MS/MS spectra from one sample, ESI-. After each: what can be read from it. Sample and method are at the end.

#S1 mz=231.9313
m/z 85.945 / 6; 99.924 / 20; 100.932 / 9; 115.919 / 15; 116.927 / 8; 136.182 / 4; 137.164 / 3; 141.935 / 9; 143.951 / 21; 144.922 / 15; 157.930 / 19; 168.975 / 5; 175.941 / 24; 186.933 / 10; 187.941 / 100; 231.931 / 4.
Reads as inorganic or metal-containing ion. Elutes at 1462 s. Energy setting: 21.5.

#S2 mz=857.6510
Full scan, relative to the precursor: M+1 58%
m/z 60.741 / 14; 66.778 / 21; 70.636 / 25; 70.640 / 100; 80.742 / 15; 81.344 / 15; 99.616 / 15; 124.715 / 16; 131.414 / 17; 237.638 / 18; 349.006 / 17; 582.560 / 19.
Best ion formula, uncertain: C52H89O9-. This scan alone may not settle the call. Some main peaks are unassigned, so the spectrum may be mixed. Elutes at 1460 s. Energy setting: 21.5.

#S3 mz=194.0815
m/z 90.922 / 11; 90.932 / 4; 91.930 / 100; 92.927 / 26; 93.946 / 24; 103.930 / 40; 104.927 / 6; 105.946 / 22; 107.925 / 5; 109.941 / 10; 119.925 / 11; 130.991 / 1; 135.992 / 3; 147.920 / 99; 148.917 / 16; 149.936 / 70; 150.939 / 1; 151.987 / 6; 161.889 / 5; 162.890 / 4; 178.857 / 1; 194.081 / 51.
Reads as inorganic or metal-containing ion. The spectrum may be mixed. Elutes at 1462 s. Energy setting: 21.5.

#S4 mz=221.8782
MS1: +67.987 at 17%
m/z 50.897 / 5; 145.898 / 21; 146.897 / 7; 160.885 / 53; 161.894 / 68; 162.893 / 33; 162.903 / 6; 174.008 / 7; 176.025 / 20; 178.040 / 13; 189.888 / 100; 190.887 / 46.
Reads as inorganic or metal-containing ion. Elutes at 1464 s. Energy setting: 21.5.

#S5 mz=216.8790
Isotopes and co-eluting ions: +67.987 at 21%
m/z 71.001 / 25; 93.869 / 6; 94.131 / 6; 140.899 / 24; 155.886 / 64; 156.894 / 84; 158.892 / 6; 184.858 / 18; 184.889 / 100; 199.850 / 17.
Reads as inorganic or metal-containing ion. Elutes at 1462 s. Energy setting: 21.5.

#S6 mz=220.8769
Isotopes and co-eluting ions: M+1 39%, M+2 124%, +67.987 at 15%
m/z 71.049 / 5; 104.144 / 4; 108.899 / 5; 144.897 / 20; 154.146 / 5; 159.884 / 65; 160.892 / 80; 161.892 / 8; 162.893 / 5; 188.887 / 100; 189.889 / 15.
Reads as inorganic or metal-containing ion. Elutes at 1462 s. Energy setting: 21.5.

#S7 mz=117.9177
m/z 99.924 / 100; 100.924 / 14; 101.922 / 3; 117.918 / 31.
Reads as inorganic or metal-containing ion. This scan alone may not settle the call. The spectrum may be mixed. Elutes at 1464 s. Energy setting: 21.5.

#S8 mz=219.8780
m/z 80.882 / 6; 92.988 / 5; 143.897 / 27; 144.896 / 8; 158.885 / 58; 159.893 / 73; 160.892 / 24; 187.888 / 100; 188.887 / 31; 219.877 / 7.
Reads as inorganic or metal-containing ion. Elutes at 1462 s. Energy setting: 21.5.

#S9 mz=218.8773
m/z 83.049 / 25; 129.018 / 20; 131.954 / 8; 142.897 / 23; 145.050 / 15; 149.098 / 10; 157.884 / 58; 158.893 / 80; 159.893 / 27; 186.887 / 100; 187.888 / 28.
Reads as inorganic or metal-containing ion. The spectrum may be mixed. Elutes at 1463 s. Energy setting: 21.5.

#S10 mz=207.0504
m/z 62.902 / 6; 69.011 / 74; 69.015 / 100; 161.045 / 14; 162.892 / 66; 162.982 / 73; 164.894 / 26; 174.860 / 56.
Reads as inorganic or metal-containing ion. This scan alone may not settle the call. The spectrum may be mixed. Elutes at 1461 s. Energy setting: 21.5.

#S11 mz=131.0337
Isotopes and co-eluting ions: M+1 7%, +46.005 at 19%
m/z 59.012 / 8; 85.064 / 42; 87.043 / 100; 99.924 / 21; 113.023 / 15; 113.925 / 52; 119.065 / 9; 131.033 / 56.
Losses from the precursor: H2O to 113.023, CO2 to 87.043. Formula: undetermined. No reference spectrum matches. Elutes at 1460 s. Energy setting: 21.5.

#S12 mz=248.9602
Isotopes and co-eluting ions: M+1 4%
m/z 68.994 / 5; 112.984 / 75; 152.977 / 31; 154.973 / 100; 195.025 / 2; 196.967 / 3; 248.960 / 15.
Reads as inorganic or metal-containing ion. Elutes at 1465 s. Energy setting: 21.5.

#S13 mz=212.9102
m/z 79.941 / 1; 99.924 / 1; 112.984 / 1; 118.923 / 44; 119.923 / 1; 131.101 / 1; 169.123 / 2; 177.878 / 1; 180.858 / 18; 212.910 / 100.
Reads as inorganic or metal-containing ion. Elutes at 1465 s. Energy setting: 21.5.

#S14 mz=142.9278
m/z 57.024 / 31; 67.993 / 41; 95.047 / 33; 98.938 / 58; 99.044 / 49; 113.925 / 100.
Reads as inorganic or metal-containing ion. The spectrum may be mixed. Elutes at 1461 s. Energy setting: 21.5.

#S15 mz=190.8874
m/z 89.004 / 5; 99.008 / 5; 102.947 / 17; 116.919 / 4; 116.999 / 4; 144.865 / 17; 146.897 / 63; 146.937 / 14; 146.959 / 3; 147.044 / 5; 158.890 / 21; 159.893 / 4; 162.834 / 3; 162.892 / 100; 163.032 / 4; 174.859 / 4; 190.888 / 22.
Reads as inorganic or metal-containing ion. The spectrum may be mixed. Elutes at 1463 s. Energy setting: 21.5.

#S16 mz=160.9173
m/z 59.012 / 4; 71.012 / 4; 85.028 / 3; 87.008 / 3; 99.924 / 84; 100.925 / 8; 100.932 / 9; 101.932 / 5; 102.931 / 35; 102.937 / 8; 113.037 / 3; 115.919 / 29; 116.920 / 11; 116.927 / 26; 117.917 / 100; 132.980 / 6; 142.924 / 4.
Reads as inorganic or metal-containing ion. The spectrum may be mixed. Elutes at 1464 s. Energy setting: 21.5.

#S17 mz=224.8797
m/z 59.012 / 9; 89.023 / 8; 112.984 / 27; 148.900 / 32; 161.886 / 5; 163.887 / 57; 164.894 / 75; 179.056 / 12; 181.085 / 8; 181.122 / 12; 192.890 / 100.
Reads as inorganic or metal-containing ion. The spectrum may be mixed. Elutes at 1464 s. Energy setting: 21.5.

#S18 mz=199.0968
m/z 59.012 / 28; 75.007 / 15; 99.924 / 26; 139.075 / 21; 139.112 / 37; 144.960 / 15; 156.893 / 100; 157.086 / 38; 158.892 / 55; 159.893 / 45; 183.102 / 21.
Losses from the precursor: C2H2O to 157.086. Formula: undetermined. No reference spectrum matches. The spectrum may be mixed. Elutes at 1461 s. Energy setting: 21.5.

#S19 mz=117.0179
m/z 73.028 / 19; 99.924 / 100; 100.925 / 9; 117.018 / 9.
Reads as inorganic or metal-containing ion. The spectrum may be mixed. Elutes at 1465 s. Energy setting: 21.5.

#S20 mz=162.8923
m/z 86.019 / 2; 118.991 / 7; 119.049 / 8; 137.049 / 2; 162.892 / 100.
Reads as inorganic or metal-containing ion. This scan alone may not settle the call. The spectrum may be mixed. Elutes at 1462 s. Energy setting: 21.5.

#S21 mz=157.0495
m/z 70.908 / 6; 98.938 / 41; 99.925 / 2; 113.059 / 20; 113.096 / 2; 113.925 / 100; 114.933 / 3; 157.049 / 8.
Reads as inorganic or metal-containing ion. The spectrum may be mixed. Elutes at 1460 s. Energy setting: 21.5.

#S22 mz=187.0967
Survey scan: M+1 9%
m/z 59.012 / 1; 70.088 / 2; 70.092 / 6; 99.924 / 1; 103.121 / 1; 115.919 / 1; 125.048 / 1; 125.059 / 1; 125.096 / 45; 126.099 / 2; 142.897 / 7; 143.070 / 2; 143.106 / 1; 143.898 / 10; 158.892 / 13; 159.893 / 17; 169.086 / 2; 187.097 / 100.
Reads as inorganic or metal-containing ion. This scan alone may not settle the call. Elutes at 1465 s. Energy setting: 21.5.

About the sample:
Source: Solanum lycopersicum
Mass spectrometer: Thermo Q Exactive Plus Orbitrap
This injection: extract: isopropanol/chloroform/methanol lipid extraction; treatment: hypoxia (48 h waterlogging); method: C30 reversed phase, negative mode; material: roots; strain: Moneymaker; chromatography: Reversed phase; Thermo Accucore C30 (150 x 2.1mm,2.6um)
Study: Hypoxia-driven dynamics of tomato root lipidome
